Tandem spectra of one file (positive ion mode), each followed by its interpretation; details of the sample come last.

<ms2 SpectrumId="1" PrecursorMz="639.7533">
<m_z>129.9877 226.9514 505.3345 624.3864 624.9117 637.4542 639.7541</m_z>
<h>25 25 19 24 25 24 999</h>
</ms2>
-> Reads as inorganic or metal-containing ion. A better scan would help confirm this. RT = 567 s

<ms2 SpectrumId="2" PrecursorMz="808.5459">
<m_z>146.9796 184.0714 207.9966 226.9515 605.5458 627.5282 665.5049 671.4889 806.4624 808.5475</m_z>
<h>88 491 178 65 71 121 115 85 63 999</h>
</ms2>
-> Ion formula probably C45H79NO9P+. RT = 571 s

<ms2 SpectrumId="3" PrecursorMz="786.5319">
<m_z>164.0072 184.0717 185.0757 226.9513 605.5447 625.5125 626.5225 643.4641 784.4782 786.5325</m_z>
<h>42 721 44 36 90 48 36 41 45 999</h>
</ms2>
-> Ion formula probably C42H77NO10P+. A better scan would help confirm this. RT = 572 s

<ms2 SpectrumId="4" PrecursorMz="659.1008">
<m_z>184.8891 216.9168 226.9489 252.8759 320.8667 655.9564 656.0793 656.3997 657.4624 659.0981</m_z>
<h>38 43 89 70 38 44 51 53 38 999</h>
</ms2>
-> Reads as inorganic or metal-containing ion. RT = 577 s

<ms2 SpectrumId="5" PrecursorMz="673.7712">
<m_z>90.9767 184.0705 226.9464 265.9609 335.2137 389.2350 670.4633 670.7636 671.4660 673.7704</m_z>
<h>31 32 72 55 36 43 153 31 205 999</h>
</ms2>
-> Reads as inorganic or metal-containing ion. A better scan would help confirm this. RT = 580 s

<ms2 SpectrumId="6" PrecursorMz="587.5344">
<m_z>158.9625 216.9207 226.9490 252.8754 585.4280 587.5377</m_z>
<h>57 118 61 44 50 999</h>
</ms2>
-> Reads as inorganic or metal-containing ion. RT = 583 s

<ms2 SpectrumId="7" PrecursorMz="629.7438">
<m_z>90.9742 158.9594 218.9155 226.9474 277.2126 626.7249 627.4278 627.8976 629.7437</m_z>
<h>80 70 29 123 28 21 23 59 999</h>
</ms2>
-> Reads as inorganic or metal-containing ion. RT = 583 s

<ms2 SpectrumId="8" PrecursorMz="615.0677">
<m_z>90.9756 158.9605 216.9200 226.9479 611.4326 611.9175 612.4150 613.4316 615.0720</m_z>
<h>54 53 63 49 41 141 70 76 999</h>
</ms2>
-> Reads as inorganic or metal-containing ion. RT = 586 s

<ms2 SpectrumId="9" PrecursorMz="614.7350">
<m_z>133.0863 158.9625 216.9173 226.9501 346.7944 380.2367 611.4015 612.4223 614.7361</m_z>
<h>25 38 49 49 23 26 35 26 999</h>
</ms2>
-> Reads as inorganic or metal-containing ion. A better scan would help confirm this. RT = 587 s

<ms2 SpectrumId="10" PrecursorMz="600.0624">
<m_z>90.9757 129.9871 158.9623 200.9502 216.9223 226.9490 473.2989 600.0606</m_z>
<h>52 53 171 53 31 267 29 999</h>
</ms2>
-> Reads as inorganic or metal-containing ion. A better scan would help confirm this. RT = 590 s

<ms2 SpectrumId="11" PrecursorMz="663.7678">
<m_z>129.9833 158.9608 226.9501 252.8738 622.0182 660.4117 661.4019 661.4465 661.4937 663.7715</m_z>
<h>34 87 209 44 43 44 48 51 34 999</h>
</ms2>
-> Reads as inorganic or metal-containing ion. RT = 593 s

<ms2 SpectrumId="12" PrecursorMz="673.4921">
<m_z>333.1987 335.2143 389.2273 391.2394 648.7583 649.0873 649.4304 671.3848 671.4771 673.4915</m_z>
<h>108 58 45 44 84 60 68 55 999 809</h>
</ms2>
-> Ion formula probably C39H68NaO7+. The selected precursor is its M+2 isotope peak. RT = 595 s

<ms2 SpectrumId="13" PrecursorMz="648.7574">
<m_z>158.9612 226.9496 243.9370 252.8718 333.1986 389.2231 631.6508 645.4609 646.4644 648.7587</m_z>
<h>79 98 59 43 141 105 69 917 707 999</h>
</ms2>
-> Reads as inorganic or metal-containing ion. A better scan would help confirm this. RT = 596 s

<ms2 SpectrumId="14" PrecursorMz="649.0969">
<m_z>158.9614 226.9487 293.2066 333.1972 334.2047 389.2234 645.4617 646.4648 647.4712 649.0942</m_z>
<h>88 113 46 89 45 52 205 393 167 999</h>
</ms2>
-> Reads as inorganic or metal-containing ion. A better scan would help confirm this. RT = 596 s

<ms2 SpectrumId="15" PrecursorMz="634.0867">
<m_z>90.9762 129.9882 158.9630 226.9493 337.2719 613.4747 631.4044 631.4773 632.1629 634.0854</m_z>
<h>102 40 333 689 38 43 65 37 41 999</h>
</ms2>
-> Reads as inorganic or metal-containing ion. RT = 602 s

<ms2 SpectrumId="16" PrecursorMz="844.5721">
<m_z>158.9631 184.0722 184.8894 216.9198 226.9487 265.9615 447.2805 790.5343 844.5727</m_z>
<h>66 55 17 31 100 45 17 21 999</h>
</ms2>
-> Ion formula probably C45H83NO11P+. A better scan would help confirm this. RT = 602 s

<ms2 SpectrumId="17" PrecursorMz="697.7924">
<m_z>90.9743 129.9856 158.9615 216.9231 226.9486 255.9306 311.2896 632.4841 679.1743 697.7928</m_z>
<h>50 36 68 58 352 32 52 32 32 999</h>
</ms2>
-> Reads as inorganic or metal-containing ion. RT = 605 s

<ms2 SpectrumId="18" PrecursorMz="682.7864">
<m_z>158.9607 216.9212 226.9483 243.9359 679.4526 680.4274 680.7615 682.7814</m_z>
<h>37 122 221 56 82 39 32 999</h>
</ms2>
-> Reads as inorganic or metal-containing ion. RT = 606 s

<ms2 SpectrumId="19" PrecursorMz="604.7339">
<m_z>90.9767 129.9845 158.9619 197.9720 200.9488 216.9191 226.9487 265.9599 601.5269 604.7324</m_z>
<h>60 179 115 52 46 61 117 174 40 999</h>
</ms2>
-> Reads as inorganic or metal-containing ion. RT = 610 s

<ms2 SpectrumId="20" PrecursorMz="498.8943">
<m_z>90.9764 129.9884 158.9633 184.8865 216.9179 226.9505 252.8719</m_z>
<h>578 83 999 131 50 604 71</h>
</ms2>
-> Reads as inorganic or metal-containing ion. RT = 611 s

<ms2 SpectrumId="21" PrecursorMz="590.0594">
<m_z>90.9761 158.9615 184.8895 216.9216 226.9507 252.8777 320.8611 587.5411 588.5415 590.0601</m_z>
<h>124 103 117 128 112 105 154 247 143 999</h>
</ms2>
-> Reads as inorganic or metal-containing ion. RT = 612 s

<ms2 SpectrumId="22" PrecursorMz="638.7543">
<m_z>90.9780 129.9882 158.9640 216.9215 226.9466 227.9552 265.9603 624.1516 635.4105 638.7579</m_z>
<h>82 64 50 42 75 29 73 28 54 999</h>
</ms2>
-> Reads as inorganic or metal-containing ion. RT = 618 s

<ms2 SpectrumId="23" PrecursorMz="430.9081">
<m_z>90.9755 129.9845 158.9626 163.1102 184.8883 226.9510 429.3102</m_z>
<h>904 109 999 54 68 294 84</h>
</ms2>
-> Reads as inorganic or metal-containing ion. RT = 621 s

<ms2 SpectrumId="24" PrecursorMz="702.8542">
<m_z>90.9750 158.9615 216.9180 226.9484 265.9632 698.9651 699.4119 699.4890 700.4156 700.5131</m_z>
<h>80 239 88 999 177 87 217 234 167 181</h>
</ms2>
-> Reads as salt cluster ion (C7H14O21P2Na9+). RT = 622 s

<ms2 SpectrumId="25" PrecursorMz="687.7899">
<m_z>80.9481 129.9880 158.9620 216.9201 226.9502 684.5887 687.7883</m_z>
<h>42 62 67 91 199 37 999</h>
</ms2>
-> Reads as inorganic or metal-containing ion. RT = 623 s

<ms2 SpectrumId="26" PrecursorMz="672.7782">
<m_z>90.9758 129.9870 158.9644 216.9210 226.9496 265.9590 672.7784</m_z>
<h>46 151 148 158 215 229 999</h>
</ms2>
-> Reads as inorganic or metal-containing ion. RT = 626 s

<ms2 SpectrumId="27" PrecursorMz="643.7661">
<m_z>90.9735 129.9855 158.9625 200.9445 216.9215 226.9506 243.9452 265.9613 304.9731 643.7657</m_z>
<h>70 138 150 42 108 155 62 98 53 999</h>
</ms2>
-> Reads as inorganic or metal-containing ion. RT = 637 s

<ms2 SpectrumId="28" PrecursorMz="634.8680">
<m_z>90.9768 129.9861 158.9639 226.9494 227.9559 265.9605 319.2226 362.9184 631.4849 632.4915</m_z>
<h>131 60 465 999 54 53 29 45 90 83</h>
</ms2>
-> Reads as inorganic or metal-containing ion. RT = 640 s

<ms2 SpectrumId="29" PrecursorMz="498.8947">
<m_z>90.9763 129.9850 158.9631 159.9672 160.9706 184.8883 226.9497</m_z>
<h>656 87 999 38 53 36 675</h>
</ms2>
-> Reads as inorganic or metal-containing ion. RT = 641 s

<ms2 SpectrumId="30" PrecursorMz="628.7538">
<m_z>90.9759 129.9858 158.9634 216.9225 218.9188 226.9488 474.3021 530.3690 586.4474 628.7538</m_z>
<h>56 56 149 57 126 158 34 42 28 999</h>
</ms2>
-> Reads as inorganic or metal-containing ion. RT = 643 s

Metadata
Species: Mus musculus
MS platform: impact
Preparation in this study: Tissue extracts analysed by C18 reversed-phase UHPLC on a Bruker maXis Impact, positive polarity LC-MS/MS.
Sample metadata: material: uterus; treatment: Trichomonas colonization; method: C18 RP-UHPLC positive maXis Impact
